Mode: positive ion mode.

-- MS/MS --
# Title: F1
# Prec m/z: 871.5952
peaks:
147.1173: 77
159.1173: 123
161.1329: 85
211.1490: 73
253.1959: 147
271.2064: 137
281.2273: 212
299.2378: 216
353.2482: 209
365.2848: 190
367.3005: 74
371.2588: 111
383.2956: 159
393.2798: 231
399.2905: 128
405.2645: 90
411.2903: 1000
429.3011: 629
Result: Small ions: 161.1329 C12H17+, 159.1173 C12H15+, 147.1173 C11H15+. No formula scored well. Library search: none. RT = 1000 s

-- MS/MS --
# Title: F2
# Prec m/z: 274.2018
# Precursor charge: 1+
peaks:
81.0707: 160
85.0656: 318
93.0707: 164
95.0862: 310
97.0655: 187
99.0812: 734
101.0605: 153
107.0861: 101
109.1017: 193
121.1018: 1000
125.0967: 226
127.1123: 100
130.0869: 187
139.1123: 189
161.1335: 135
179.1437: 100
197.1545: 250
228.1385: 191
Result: C14H28NO4+; most likely C14H24O4 as [M+NH4]+. No structure assigned. RT = 1001 s.
Peak assignments: 197.1545: C12H21O2+; 179.1437: C12H19O+; 161.1335: C12H17+; 139.1123: C9H15O+; 127.1123: C8H15O+; 125.0967: C8H13O+; 121.1018: C9H13+; 109.1017: C8H13+; 107.0861: C8H11+; 101.0605: C5H9O2+; 99.0812: C6H11O+; 97.0655: C6H9O+; 95.0862: C7H11+; 93.0707: C7H9+; 85.0656: C5H9O+; 81.0707: C6H9+

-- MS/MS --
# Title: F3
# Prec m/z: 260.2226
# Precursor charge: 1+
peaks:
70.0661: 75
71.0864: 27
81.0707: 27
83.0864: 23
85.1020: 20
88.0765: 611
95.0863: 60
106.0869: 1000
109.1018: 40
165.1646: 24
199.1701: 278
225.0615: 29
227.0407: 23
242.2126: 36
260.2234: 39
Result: Likely N,N-bis(2-hydroxyethyl)decanamide, CCCCCCCCCC(=O)N(CCO)CCO (C14H29NO3, [M+H]+). RT = 1000 s.
Possible structures for C14H29NO3 [M+H]+ (probability): N,N-bis(2-hydroxyethyl)decanamide, CCCCCCCCCC(=O)N(CCO)CCO 0.77; other 0.23
Peak assignments: 260.2234: C14H30NO3+ (precursor); 199.1701: C12H23O2+; 109.1018: C8H13+; 106.0869: C4H12NO2+ from *N(CCO)CCO; 95.0863: C7H11+; 88.0765: C4H10NO+; 70.0661: C4H8N+

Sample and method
Species: Mus musculus
MS platform: Q-Exactive
Study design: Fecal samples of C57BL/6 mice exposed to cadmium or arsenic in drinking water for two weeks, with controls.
Material: feces
Medium: drinking water
Method: nanoLC Q-Exactive positive DDA
Strain: C57BL/6
Time: 2 weeks exposure
Dataset: Fecal samples of mice exposed to heavy metals
